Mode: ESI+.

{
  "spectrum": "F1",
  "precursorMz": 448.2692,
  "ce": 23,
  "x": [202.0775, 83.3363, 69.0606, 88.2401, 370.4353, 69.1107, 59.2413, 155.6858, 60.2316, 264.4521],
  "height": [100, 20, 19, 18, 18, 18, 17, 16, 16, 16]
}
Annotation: Ion formula probably C25H38NO6+. Much of the strong signal is not assigned to this ion. Elutes at 24.1 min.

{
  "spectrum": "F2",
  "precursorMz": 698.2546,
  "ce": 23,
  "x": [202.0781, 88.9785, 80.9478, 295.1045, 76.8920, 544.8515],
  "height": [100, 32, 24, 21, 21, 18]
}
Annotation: Candidate ion formulas, none certain: C32H45NO14P+ 0.21. Elutes at 24.3 min.

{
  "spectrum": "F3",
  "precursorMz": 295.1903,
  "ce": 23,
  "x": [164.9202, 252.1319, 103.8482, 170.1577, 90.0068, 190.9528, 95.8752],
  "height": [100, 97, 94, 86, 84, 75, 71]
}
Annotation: Ion formula probably C17H27O4+. This ion alone may not settle the call. Much of the strong signal is not assigned to this ion. Elutes at 24.4 min.

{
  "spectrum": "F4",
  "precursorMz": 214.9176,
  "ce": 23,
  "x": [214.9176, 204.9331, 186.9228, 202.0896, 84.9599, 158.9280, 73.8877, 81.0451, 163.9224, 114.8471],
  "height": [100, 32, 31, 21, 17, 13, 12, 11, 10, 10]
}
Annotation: Likely inorganic or metal-containing ion. Estimated probability 0.80. Elutes at 24.6 min.

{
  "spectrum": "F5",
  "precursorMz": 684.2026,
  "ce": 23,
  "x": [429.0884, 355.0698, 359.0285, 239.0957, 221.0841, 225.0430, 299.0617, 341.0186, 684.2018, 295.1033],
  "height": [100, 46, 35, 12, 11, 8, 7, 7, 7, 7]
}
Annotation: Likely siloxane background ion. Estimated probability 0.95. Elutes at 24.3 min.

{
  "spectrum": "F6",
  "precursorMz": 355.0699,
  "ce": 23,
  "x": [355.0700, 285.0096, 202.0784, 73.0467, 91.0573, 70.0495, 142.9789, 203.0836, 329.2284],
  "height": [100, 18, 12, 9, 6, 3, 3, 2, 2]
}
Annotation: Likely siloxane background ion. Estimated probability 0.95. Elutes at 24.6 min.

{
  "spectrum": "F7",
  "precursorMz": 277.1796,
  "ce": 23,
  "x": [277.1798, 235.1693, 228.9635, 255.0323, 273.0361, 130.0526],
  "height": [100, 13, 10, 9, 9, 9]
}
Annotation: Ion formula probably C17H25O3+. Elutes at 24.4 min.

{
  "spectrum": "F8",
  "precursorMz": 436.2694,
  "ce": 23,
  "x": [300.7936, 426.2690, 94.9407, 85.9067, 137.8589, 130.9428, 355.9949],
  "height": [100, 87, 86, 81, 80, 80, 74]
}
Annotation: Ion formula probably C24H38NO6+. This ion alone may not settle the call. Much of the strong signal is not assigned to this ion. Elutes at 24.4 min.

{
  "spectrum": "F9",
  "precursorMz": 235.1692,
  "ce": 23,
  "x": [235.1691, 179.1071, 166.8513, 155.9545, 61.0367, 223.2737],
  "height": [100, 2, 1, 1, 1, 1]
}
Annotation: Ion formula probably C15H23O2+. Elutes at 24.1 min.

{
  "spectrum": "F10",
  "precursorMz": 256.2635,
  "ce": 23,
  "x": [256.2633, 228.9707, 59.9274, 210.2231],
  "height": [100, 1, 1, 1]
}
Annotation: Ion formula probably C16H34NO+. This ion alone may not settle the call. Elutes at 24.2 min.

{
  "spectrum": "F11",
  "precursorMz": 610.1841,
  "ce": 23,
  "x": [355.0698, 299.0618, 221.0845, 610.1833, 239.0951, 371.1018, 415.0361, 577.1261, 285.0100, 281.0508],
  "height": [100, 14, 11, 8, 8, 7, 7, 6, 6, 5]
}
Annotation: Likely siloxane background ion. Estimated probability 0.95. Elutes at 24.1 min.

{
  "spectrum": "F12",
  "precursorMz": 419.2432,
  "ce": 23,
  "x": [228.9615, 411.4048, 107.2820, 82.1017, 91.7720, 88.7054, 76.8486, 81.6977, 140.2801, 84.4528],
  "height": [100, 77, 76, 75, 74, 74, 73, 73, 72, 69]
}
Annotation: Ion formula probably C24H35O6+. This ion alone may not settle the call. Much of the strong signal is not assigned to this ion. The spectrum may be mixed. Elutes at 24.7 min.

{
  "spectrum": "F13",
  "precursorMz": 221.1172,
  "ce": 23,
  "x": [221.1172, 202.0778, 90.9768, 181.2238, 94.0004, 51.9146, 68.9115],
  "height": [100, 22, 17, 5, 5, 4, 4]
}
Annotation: Ion formula probably C13H17O3+. May be an in-source fragment. Elutes at 24.1 min.

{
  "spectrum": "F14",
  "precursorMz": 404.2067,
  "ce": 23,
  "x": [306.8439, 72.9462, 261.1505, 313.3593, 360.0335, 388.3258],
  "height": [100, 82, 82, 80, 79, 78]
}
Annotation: Ion formula probably C22H30NO6+. A better scan would help confirm this. Much of the strong signal is not assigned to this ion. Elutes at 24.2 min.

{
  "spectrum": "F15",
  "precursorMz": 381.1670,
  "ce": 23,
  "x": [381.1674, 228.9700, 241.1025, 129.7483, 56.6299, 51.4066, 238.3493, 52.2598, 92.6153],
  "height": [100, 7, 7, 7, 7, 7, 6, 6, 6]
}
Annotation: Ion formula probably C21H26NaO5+. This ion alone may not settle the call. Elutes at 24.7 min.

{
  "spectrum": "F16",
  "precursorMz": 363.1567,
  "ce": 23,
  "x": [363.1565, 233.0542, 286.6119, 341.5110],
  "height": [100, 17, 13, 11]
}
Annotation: Ion formula probably C21H24NaO4+. This ion alone may not settle the call. Elutes at 24.5 min.

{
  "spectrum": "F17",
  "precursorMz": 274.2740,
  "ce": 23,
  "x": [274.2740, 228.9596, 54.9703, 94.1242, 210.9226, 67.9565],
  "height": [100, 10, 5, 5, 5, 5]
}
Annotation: Ion formula probably C16H36NO2+. Elutes at 24.6 min.

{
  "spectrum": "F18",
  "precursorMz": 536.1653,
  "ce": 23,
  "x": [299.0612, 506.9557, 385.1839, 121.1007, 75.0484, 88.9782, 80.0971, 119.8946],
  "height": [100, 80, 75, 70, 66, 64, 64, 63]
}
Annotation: Likely siloxane background ion. A better scan would help confirm this. Estimated probability 0.93. Elutes at 24.4 min.

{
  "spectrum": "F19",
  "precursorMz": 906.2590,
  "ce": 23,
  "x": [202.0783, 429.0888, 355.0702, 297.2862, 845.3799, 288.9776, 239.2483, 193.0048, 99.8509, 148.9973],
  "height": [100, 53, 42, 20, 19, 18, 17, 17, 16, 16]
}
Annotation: Likely siloxane background ion. A better scan would help confirm this. Estimated probability 0.93. Elutes at 24.3 min.

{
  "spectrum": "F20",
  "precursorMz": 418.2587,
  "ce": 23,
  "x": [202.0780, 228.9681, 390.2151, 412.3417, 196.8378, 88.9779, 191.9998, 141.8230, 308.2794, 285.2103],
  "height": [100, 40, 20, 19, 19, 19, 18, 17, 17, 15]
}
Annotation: Ion formula probably C24H36NO5+. This ion alone may not settle the call. Much of the strong signal is not assigned to this ion. Elutes at 24.6 min.

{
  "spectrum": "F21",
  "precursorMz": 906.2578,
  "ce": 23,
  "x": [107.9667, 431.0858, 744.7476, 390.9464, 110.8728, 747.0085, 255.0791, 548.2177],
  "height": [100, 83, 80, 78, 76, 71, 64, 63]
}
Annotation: Likely siloxane background ion. A better scan would help confirm this. Estimated probability 0.93. Elutes at 24.7 min.

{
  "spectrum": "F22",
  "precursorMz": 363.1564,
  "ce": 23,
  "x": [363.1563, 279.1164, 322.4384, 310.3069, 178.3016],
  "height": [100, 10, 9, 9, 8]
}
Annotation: Ion formula probably C21H24NaO4+. This ion alone may not settle the call. Elutes at 24.7 min.

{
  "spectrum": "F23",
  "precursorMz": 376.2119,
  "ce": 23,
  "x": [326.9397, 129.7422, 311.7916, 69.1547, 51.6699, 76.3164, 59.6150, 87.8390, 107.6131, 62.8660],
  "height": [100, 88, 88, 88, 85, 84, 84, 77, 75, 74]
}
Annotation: Ion formula probably C21H30NO5+. This ion alone may not settle the call. Much of the strong signal is not assigned to this ion. Elutes at 24.4 min.

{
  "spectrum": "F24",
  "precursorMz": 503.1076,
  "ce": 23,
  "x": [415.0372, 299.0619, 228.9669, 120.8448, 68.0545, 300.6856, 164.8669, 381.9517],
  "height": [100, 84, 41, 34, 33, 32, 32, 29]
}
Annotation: Likely siloxane background ion. A better scan would help confirm this. Estimated probability 0.93. Elutes at 24.4 min.

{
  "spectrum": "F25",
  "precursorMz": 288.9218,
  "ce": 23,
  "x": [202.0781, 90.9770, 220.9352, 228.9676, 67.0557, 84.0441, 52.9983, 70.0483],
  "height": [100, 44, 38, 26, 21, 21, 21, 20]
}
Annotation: Likely inorganic or metal-containing ion. Estimated probability 0.80. Elutes at 24.3 min.

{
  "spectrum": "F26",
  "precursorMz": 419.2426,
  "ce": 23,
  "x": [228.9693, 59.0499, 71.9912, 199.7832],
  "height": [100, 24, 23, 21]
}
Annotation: Ion formula probably C24H35O6+. This ion alone may not settle the call. Much of the strong signal is not assigned to this ion. The spectrum may be mixed. Elutes at 24.4 min.

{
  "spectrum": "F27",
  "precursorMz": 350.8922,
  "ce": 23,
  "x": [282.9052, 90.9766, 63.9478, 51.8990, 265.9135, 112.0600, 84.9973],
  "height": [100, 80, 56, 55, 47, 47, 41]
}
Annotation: Likely inorganic or metal-containing ion. Estimated probability 0.65. Elutes at 24.2 min.

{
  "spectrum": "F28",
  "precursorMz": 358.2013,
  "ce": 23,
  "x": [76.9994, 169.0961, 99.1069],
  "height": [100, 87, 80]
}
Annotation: Composition C21H28NO4+; not identified further. A better scan would help confirm this. Much of the strong signal is not assigned to this ion. Elutes at 24.3 min.

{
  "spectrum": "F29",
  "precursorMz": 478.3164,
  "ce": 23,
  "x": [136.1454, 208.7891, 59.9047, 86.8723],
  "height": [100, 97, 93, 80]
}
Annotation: Ion formula probably C27H44NO6+. A better scan would help confirm this. Much of the strong signal is not assigned to this ion. Elutes at 24.5 min.

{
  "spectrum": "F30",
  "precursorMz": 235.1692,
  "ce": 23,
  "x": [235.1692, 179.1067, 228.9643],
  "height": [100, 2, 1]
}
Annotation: Ion C15H23O2+, likely [M+H]+ of C15H22O2; structure open. A better scan would help confirm this. Estimated probability 0.79. Elutes at 24.7 min.
Possible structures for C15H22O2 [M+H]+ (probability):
  3,5-Ditert-butyl-4-hydroxybenzaldehyde, CC(C)(C)c1cc(C=O)cc(C(C)(C)C)c1O (21%)
  something else (79%)
Fragment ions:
  235.1692 C15H23O2+ (precursor)
  179.1067 C11H15O2+ (C4H8 lost)

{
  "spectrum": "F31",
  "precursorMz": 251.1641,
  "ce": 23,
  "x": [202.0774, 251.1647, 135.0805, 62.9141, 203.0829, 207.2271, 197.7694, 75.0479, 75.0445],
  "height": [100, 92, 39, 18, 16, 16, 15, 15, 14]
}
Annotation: Ion formula probably C15H23O3+. Elutes at 24.1 min.

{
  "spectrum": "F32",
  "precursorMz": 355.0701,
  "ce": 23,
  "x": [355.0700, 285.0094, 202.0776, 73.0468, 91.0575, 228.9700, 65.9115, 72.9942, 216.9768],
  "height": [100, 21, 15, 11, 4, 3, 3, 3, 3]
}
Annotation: Likely siloxane background ion. Estimated probability 0.95. Elutes at 24.1 min.

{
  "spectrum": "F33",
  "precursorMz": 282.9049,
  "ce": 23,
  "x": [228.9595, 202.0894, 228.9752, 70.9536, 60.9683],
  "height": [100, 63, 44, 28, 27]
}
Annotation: Likely inorganic or metal-containing ion. Estimated probability 0.65. Elutes at 24.2 min.

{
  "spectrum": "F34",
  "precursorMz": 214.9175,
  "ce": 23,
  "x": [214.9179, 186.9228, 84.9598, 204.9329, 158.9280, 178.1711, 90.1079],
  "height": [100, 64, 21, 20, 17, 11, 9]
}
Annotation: Likely inorganic or metal-containing ion. Estimated probability 0.80. Elutes at 24.2 min.

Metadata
Organism or sample type: Homo sapiens
Acquired on: Thermo Orbitrap Exploris 240
Treatment: HCMV infection (TB40/E-GFP)
Strain: HFF-hTERT fibroblasts
Material: cultured fibroblast cells
Time: 48 hours post infection
Sample metadata: sample source: Primary human fibroblast cells (HFF); chromatography: Reversed phase; Phenomenex Kinetex C18 (100 x 2.1mm,2.6um)
Title: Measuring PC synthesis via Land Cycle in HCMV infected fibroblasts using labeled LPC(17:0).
